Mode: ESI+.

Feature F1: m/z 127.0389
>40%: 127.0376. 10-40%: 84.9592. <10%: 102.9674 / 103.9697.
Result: Best ion formula, uncertain: C6H7O3+. A better scan would help confirm this. Eluted at 36 s.

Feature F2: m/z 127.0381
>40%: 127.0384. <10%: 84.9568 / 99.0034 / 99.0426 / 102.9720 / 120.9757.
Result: Likely inorganic or metal-containing ion. Estimated probability 0.80. Eluted at 45 s.

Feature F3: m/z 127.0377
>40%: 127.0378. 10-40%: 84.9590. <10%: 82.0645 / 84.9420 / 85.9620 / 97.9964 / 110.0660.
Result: Likely inorganic or metal-containing ion. A better scan would help confirm this. Estimated probability 0.51. Eluted at 50 s.

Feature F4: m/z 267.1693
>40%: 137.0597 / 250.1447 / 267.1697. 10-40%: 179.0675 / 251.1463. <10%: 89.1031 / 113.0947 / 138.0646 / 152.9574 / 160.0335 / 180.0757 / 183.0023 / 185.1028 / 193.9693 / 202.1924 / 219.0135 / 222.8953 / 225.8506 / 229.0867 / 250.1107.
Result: [M+H]+ of C14H22N2O3; best candidate, uncertain: COc1cc(CCC(=O)NCCCCN)ccc1O. Likely class: Phenols. Estimated probability 0.65. Eluted at 58 s.
Fragment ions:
137.0597 = C8H9O2+
250.1447 = C14H20NO3+ (NH3 lost)
267.1697 = precursor
Ranked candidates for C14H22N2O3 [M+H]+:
65% COc1cc(CCC(=O)NCCCCN)ccc1O
35% other

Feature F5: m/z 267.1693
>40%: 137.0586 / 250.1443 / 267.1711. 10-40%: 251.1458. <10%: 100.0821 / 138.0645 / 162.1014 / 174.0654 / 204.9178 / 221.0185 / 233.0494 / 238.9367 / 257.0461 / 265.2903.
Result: [M+H]+ of C14H22N2O3; best candidate, uncertain: COc1cc(CCC(=O)NCCCCN)ccc1O. Likely class: Phenols. Estimated probability 0.65. Eluted at 59 s.
Fragment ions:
137.0586 = C8H9O2+
250.1443 = C14H20NO3+ (NH3 lost)
267.1711 = precursor
Ranked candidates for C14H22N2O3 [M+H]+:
65% COc1cc(CCC(=O)NCCCCN)ccc1O
35% other

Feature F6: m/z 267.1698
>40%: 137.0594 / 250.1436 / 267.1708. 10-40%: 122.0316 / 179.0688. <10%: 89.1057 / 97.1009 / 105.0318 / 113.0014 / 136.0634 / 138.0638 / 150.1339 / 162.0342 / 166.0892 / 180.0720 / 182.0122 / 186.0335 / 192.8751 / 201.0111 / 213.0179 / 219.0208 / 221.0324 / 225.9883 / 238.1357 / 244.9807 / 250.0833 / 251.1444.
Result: [M+H]+ of C14H22N2O3; best candidate, uncertain: COc1cc(CCC(=O)NCCCCN)ccc1O. Likely class: Phenols. Estimated probability 0.64. Eluted at 60 s.
Fragment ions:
97.1009 = C7H13+
137.0594 = C8H9O2+
250.1436 = C14H20NO3+ (NH3 lost)
267.1708 = precursor
Ranked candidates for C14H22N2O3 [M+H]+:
64% COc1cc(CCC(=O)NCCCCN)ccc1O
36% other

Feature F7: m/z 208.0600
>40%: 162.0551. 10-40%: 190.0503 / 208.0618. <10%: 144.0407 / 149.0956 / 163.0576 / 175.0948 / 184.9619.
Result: Ion C10H10NO4+, likely [M+H]+ of C10H9NO4; structure open. A better scan would help confirm this. Estimated probability 0.92. Eluted at 91 s.
Fragment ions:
162.0551 = C9H8NO2+ (CH2O2 lost)
190.0503 = C10H8NO3+ (H2O lost)
208.0618 = precursor

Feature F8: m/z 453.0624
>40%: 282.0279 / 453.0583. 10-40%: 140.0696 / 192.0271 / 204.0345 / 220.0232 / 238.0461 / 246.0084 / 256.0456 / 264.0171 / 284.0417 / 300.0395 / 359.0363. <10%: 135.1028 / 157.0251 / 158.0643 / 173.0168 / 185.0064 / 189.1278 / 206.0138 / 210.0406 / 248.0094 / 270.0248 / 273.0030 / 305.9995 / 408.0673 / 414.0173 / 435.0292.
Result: Formula candidates: C15H21N2O10S2+ (score 0.16, explains 100%). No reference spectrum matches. Eluted at 94 s.

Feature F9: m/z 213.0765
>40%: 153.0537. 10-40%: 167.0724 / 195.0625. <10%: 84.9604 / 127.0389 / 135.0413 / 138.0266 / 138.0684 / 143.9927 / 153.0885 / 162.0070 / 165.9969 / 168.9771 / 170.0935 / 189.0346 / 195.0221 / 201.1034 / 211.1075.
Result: Ion C10H13O5+, likely [M+H]+ of C10H12O5; structure open. Estimated probability 0.81. Eluted at 115 s.
Fragment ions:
127.0389 = C6H7O3+ (C4H6O2 lost)
153.0537 = C8H9O3+ (C2H4O2 lost)
Ranked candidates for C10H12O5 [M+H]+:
13% 2-(2-carboxyethyl)-4,5-dimethylfuran-3-carboxylic acid, Cc1oc(CCC(=O)O)c(C(=O)O)c1C
87% other

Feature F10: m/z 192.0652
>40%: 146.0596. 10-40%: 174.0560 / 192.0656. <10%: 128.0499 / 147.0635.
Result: [M+H]+ of C10H9NO3, probably (2-oxo-2,3-dihydro-1H-indol-3-yl)acetic acid, O=C(O)CC1C(O)=Nc2ccccc21. Likely class: Indoles and derivatives. Estimated probability 0.78. Eluted at 129 s.
Fragment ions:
128.0499 = C9H6N+ (CH2O2 + H2O lost)
146.0596 = C9H8NO+ (CH2O2 lost)
174.0560 = C10H8NO2+ (H2O lost)
192.0656 = precursor
Ranked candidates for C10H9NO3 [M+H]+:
78% (2-oxo-2,3-dihydro-1H-indol-3-yl)acetic acid, O=C(O)CC1C(O)=Nc2ccccc21
3% 4-hydroxy-1,2-dihydroquinoline-2-carboxylic acid, O=C(O)C1C=C(O)c2ccccc2N1
19% other

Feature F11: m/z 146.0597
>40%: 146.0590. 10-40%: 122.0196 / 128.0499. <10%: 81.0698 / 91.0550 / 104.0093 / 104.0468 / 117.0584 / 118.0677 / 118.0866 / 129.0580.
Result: Ion formula C9H8NO+; adduct and structure open. May be an in-source fragment. Eluted at 129 s.

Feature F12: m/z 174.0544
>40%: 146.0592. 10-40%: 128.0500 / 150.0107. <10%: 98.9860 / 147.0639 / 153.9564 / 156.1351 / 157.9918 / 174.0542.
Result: Best ion formula, uncertain: C10H8NO2+. A better scan would help confirm this. Estimated probability 0.85. Eluted at 130 s.
Fragment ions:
128.0500 = C9H6N+ (CH2O2 lost)
146.0592 = C9H8NO+ (CO lost)
174.0542 = precursor
Ranked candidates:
7% (2-oxo-2,3-dihydro-1H-indol-3-yl)acetic acid, O=C(O)CC1C(O)=Nc2ccccc21 as [M+H-H2O]+
3% N-Phenylmaleimide, O=C1C=CC(=O)N1c1ccccc1 as [M+H]+
90% other

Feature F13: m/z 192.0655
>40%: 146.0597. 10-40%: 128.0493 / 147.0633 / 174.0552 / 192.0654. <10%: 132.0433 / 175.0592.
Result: [M+H]+ of C10H9NO3, probably (2-oxo-2,3-dihydro-1H-indol-3-yl)acetic acid, O=C(O)CC1C(O)=Nc2ccccc21. Likely class: Indoles and derivatives. Estimated probability 0.78. Eluted at 130 s.
Fragment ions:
128.0493 = C9H6N+ (CH2O2 + H2O lost)
146.0597 = C9H8NO+ (CH2O2 lost)
174.0552 = C10H8NO2+ (H2O lost)
192.0654 = precursor
Ranked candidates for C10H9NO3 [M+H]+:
78% (2-oxo-2,3-dihydro-1H-indol-3-yl)acetic acid, O=C(O)CC1C(O)=Nc2ccccc21
3% 4-hydroxy-1,2-dihydroquinoline-2-carboxylic acid, O=C(O)C1C=C(O)c2ccccc2N1
19% other

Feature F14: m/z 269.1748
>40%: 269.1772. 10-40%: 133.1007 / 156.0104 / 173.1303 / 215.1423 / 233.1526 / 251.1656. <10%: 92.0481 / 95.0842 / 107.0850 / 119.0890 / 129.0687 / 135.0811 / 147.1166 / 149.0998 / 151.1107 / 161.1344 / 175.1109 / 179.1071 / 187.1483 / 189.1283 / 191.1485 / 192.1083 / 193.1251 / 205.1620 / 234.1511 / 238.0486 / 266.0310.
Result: Ion formula C15H25O4+; adduct and structure open. Estimated probability 0.98. Eluted at 132 s.
Fragment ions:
107.0850 = C8H11+
129.0687 = C10H9+
133.1007 = C10H13+
135.0811 = C9H11O+
147.1166 = C11H15+
151.1107 = C10H15O+
175.1109 = C12H15O+ (C3H10O3 lost)
179.1071 = C11H15O2+ (C4H10O2 lost)
187.1483 = C14H19+ (CH6O4 lost)
189.1283 = C13H17O+ (C2H8O3 lost)
215.1423 = C15H19O+ (3 H2O lost)
233.1526 = C15H21O2+ (2 H2O lost)
251.1656 = C15H23O3+ (H2O lost)
269.1772 = precursor

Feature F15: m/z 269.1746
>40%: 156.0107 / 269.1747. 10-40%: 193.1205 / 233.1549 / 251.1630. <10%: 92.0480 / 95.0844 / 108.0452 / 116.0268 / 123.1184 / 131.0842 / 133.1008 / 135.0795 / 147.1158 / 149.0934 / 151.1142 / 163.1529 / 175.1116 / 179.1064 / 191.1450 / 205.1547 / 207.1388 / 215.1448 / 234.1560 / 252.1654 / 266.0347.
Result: Ion C15H25O4+, likely [M+H]+ of C15H24O4; structure open. Eluted at 132 s.

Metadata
Species: Homo sapiens
Mass spectrometer: impact
Sample: method: C18 reverse phase, ESI positive, Maxis Impact HD; time: day 18; extract: ethanol-water (9:1); material: feces; clinical group: healthy
Title: Malawi Legume Study
